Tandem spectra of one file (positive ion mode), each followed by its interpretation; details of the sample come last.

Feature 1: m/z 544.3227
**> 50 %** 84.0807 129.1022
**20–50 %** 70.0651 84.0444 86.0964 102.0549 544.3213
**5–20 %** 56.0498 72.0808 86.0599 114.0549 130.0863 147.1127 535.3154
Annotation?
By mass alone: 147.1127 C6H15N2O2+, 130.0863 C6H12NO2+, 114.0549 C5H8NO2+, 102.0549 C4H8NO2+, 86.0964 C5H12N+, 86.0599 C4H8NO+, 84.0807 C5H10N+, 84.0444 C4H6NO+, 72.0808 C4H10N+, 70.0651 C4H8N+, 56.0498 C3H6N+. Formula candidates: C26H46N3O9+ (score 0.37, explains 90%). tR 3.5 min.

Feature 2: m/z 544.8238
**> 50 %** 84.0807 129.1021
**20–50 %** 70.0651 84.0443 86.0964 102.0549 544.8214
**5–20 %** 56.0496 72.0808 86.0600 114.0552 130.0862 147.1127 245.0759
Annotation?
By mass alone: 147.1127 C6H15N2O2+, 130.0862 C6H12NO2+, 114.0552 C5H8NO2+, 102.0549 C4H8NO2+, 86.0964 C5H12N+, 86.0600 C4H8NO+, 84.0807 C5H10N+, 84.0443 C4H6NO+, 72.0808 C4H10N+, 70.0651 C4H8N+, 56.0496 C3H6N+. tR 3.5 min.

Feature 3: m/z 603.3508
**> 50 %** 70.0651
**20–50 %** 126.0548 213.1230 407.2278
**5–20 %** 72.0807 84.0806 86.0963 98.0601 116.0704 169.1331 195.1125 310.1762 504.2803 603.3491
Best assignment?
[M+H]+ of C30H46N6O7; probably CC(C)C(N)C(=O)N1CCCC1C(=O)N1CCCC1C(=O)N1CCCC1C(=O)N1CCCC1C(=O)N1CCCC1C(=O)O or a near isomer. Class: Polypeptides. Estimated probability 0.77. tR 3.5 min.
Peak formulas, by exact mass: m/z 70.0651 C4H8N+ | m/z 72.0807 C4H10N+ | m/z 84.0806 C5H10N+ | m/z 86.0963 C5H12N+ | m/z 98.0601 C5H8NO+ | m/z 116.0704 C5H10NO2+ | m/z 126.0548 C6H8NO2+ | m/z 169.1331 C9H17N2O+ | m/z 195.1125 C10H15N2O2+ | m/z 213.1230 C10H17N2O3+ | m/z 310.1762 C15H24N3O4+ | m/z 407.2278 C20H31N4O5+ | m/z 504.2803 C25H38N5O6+ | m/z 603.3491 C30H47N6O7+ (precursor)
Ranked candidates for C30H46N6O7 [M+H]+: CC(C)C(N)C(=O)N1CCCC1C(=O)N1CCCC1C(=O)N1CCCC1C(=O)N1CCCC1C(=O)N1CCCC1C(=O)O, p=77% | none of these, p=23%

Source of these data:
Source: Mus musculus
MS platform: Q Exactive
Extract: 70% methanol
Genotype: Baat knockout
Material: liver
Study: BAAT knockout mouse metabolome
Accession: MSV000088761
